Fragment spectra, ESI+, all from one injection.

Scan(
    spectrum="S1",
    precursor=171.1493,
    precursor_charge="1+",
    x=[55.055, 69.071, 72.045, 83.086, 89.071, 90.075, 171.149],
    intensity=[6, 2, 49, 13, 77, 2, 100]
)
Ion C9H19N2O+, likely [M+H]+ of C9H18N2O; structure open. Estimated probability 0.89. Elutes at 3 s.
Structure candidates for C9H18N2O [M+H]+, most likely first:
3-Cyclohexyl-1,1-dimethylurea, CN(C)C(=O)NC1CCCCC1, p=14%
none of these, p=86%

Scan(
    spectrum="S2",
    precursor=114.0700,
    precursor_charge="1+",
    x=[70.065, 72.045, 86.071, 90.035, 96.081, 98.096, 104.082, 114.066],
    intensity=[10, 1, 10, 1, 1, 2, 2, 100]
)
Formula: undetermined. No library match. Elutes at 20 s.

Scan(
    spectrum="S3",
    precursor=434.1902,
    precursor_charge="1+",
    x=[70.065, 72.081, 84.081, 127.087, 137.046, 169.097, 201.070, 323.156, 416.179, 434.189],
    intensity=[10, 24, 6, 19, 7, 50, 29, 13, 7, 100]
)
Precursor loses H2O to 416.179. Ion C17H32N5O4S2+, likely [M+H]+ of C17H31N5O4S2; structure open. Likely class: Carboxylic acids and derivatives. Estimated probability 0.87. Elutes at 27 s.

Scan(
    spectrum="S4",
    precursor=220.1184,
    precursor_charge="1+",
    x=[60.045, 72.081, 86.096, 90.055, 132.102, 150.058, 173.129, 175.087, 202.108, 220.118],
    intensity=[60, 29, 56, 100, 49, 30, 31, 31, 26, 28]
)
Precursor loses H2O to 202.108. Fragment formulas: 202.108 C9H16NO4+, 132.102 C6H14NO2+, 90.055 C3H8NO2+, 86.096 C5H12N+, 72.081 C4H10N+, 60.045 C2H6NO+. Tentatively pantothenic acid, CC(C)(CO)C(O)C(=O)NCCC(=O)O (C9H17NO5, [M+H]+). Estimated probability 0.57. Elutes at 31 s.
Structure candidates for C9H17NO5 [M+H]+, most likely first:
pantothenic acid, CC(C)(CO)C(O)C(=O)NCCC(=O)O, p=57%
none of these, p=43%

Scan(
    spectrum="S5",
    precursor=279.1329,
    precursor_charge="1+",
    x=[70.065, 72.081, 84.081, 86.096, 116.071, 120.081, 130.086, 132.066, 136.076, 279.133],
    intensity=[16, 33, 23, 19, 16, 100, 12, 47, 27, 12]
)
Fragment formulas: 136.076 C8H10NO+, 132.066 C5H10NO3+, 120.081 C8H10N+, 86.096 C5H12N+, 84.081 C5H10N+, 72.081 C4H10N+. [M+H]+ of C14H18N2O4; a weak lead is NC(Cc1ccccc1)C(=O)N1CC(O)CC1C(=O)O or something close to it. Likely class: Carboxylic acids and derivatives. Estimated probability 0.50. Elutes at 34 s.
Structure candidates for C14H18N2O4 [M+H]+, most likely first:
NC(Cc1ccccc1)C(=O)N1CC(O)CC1C(=O)O, p=39%
none of these, p=61%

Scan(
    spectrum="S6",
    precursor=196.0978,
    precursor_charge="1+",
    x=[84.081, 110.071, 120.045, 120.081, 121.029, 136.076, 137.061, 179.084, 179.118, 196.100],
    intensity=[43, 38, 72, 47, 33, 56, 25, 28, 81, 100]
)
Precursor loses C2H4O2 to 136.076. Small ions: 120.081 C8H10N+, 84.081 C5H10N+. Possible markers: 120.081 (phenylalanine immonium), 84.081 (lysine or pipecolate immonium). Formula: undetermined. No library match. Elutes at 37 s.

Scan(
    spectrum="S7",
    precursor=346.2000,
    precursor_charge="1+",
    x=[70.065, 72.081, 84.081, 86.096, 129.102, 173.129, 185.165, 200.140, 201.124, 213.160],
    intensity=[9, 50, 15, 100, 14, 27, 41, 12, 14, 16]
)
Assigned ions: 213.160 C11H21N2O2+, 185.165 C10H21N2O+, 173.129 C8H17N2O2+, 86.096 C5H12N+, 84.081 C5H10N+, 72.081 C4H10N+. Ion C15H28N3O6+, likely [M+H]+ of C15H27N3O6; structure open. Likely class: Polypeptides. Estimated probability 0.96. Elutes at 38 s.
Structure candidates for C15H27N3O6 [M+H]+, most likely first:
Val-Leu-Asp, CC(C)CC(NC(=O)C(N)C(C)C)C(=O)NC(CC(=O)O)C(=O)O, p=11%
Val-Ile-Asp, CCC(C)C(NC(=O)C(N)C(C)C)C(=O)NC(CC(=O)O)C(=O)O, p=5%
Leu-Val-Asp, CC(C)CC(N)C(=O)NC(C(=O)NC(CC(=O)O)C(=O)O)C(C)C, p=3%
none of these, p=81%

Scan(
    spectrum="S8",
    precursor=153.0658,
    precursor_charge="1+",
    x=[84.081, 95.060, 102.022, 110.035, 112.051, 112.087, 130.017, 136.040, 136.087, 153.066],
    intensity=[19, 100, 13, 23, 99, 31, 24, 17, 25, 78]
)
Precursor loses NH3 to 136.040. Main product ions: 136.040 C7H6NO2+, 95.060 C5H7N2+. Ion C7H9N2O2+, likely [M+H]+ of C7H8N2O2; structure open. Elutes at 39 s.

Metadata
Sample origin: Mus musculus
Mass spectrometer: Q Exactive
Time: age 10 weeks
Genotype: Ldlr knockout
Medium: high-fat diet
Material: feces
Method: RPLC positive mode Q Exactive
Treatment: intermittent hypoxia and hypercapnia
Health: obstructive sleep apnea model
Dataset: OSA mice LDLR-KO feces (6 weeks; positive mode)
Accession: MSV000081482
